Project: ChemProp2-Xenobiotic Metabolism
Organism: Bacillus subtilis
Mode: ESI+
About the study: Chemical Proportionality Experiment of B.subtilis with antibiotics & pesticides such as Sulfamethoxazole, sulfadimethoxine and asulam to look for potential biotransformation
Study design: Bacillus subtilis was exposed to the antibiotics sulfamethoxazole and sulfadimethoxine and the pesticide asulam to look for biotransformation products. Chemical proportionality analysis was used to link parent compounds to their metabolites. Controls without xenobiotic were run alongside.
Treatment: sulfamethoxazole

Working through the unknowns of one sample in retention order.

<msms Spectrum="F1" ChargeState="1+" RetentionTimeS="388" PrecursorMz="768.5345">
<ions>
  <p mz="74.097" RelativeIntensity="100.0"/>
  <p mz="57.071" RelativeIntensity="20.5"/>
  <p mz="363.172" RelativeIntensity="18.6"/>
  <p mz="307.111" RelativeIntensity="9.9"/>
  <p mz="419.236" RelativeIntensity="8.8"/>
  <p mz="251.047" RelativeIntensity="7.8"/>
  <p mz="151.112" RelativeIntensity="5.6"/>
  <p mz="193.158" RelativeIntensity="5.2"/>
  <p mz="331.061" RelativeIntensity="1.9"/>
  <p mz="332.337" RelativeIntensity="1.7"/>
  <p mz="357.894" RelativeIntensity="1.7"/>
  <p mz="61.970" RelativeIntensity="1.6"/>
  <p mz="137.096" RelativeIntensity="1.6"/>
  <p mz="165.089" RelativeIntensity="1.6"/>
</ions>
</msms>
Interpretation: Low-mass fragments fit 151.112 C10H15O+, 74.097 C4H12N+. No formula scored well. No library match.

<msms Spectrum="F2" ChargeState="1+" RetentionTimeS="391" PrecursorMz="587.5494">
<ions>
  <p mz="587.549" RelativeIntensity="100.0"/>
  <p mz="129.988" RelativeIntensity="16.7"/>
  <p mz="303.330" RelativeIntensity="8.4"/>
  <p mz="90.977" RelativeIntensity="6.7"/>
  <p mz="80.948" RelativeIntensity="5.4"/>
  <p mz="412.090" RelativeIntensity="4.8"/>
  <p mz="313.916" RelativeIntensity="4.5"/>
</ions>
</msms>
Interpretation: Reads as inorganic or metal-containing ion. Estimated probability 0.65.

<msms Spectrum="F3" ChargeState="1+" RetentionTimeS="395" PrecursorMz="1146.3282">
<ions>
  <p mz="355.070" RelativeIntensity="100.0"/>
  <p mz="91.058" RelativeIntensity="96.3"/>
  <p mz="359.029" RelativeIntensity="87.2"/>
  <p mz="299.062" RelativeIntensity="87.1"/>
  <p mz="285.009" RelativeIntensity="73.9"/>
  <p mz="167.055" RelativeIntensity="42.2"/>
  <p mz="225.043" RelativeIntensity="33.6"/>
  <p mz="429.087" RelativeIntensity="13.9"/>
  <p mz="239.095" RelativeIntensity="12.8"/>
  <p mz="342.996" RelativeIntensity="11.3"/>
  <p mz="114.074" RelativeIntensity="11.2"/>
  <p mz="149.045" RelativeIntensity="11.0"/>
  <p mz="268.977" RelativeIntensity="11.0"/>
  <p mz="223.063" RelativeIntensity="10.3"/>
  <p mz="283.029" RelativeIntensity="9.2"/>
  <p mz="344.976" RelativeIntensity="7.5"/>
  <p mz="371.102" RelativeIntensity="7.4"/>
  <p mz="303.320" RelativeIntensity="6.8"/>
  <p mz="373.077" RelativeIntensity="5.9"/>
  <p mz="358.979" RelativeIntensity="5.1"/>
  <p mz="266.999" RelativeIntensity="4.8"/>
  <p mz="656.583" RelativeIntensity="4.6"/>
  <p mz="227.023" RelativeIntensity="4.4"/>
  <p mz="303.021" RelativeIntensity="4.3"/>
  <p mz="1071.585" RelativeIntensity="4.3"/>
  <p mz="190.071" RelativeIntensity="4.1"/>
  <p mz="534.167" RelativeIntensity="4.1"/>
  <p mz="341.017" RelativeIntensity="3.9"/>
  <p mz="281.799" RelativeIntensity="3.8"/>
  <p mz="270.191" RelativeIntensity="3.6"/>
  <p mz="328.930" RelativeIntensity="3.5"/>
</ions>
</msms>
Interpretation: Reads as siloxane background ion. Estimated probability 0.95.

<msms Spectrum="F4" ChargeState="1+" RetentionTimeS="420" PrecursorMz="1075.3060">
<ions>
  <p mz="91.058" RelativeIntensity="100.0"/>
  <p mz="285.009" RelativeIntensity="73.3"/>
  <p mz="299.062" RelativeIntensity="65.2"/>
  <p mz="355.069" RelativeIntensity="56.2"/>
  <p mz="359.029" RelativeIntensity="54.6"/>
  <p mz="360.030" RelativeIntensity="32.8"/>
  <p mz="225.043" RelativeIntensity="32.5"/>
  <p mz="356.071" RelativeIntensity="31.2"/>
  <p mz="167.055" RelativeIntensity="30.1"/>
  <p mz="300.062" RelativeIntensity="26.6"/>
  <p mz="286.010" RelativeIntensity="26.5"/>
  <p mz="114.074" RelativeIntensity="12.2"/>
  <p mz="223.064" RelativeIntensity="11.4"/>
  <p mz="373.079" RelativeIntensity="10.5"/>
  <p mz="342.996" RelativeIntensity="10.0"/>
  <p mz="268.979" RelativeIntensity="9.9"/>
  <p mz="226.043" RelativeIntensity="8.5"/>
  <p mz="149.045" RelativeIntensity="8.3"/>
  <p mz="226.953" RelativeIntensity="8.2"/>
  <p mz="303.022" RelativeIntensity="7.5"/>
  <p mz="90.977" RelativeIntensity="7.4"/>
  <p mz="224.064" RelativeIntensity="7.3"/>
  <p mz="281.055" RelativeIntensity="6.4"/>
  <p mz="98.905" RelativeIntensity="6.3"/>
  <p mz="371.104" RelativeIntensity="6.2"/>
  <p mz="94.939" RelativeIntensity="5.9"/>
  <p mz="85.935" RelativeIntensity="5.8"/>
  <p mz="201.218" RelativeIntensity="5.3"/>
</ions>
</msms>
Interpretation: Reads as siloxane background ion. Estimated probability 0.95.

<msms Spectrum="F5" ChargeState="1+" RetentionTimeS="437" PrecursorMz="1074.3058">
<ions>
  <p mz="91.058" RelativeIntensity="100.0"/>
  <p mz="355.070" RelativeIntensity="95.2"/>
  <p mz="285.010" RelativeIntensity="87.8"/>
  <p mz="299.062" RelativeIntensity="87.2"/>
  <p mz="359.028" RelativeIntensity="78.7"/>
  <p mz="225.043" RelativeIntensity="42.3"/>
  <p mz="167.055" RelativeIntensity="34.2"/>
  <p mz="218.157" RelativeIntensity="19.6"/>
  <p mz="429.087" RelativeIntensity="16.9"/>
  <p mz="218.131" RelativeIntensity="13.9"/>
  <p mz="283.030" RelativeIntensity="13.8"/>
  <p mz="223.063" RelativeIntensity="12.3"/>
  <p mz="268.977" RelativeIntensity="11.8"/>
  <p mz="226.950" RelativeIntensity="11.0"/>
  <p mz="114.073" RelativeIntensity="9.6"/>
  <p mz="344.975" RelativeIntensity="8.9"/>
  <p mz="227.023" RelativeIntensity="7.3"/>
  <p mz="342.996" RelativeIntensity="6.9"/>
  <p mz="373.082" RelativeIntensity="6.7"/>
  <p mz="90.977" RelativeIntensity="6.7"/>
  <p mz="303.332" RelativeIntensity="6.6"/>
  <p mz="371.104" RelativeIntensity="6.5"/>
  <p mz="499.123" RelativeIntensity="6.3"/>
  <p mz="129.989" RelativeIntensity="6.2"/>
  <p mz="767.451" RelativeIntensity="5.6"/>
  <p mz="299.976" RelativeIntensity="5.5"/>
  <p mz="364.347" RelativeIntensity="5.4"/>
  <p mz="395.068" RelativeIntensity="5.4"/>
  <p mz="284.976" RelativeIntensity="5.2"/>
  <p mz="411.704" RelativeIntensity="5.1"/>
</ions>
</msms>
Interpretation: Reads as siloxane background ion. Estimated probability 0.95.

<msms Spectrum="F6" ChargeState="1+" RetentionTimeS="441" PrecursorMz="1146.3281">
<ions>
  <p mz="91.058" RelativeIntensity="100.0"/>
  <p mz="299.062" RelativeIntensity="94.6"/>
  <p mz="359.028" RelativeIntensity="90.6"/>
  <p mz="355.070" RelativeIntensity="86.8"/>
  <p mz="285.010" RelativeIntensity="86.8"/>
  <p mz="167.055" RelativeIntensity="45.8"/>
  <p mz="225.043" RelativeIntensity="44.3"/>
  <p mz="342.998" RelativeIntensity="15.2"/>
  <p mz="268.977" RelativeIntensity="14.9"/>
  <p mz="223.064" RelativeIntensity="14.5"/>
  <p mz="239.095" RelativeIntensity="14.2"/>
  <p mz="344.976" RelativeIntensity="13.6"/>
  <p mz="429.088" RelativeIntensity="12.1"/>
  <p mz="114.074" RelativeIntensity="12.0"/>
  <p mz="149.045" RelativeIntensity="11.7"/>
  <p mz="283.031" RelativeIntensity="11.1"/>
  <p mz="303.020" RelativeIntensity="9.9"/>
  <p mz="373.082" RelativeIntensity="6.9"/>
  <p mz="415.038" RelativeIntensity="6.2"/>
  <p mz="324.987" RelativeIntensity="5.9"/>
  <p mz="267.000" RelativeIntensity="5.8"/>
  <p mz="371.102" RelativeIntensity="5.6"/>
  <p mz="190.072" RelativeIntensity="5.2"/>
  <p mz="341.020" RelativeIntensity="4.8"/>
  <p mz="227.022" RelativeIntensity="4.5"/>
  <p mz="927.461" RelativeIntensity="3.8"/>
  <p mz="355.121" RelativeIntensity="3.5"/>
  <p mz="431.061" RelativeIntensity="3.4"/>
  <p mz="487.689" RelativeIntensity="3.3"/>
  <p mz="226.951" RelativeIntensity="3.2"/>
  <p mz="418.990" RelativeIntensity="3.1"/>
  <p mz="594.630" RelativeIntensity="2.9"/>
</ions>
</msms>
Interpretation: Reads as siloxane background ion. Estimated probability 0.95.

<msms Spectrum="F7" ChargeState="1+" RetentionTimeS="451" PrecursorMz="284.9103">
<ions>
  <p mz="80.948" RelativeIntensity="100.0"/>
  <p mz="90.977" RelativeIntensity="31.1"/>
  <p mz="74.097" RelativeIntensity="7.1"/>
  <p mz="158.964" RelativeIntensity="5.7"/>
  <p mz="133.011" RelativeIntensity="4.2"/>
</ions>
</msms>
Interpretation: Reads as inorganic or metal-containing ion. Estimated probability 0.80.

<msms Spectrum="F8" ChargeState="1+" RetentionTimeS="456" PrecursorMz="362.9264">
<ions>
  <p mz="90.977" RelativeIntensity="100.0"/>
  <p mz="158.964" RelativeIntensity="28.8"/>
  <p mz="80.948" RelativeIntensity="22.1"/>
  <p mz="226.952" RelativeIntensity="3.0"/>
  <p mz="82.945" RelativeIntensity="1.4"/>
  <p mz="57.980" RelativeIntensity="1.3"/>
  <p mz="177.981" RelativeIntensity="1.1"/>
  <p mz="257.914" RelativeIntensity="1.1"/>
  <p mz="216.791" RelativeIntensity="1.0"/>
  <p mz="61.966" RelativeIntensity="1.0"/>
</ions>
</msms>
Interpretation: Reads as salt cluster ion (C5H5O10Na6+). Estimated probability 0.94.
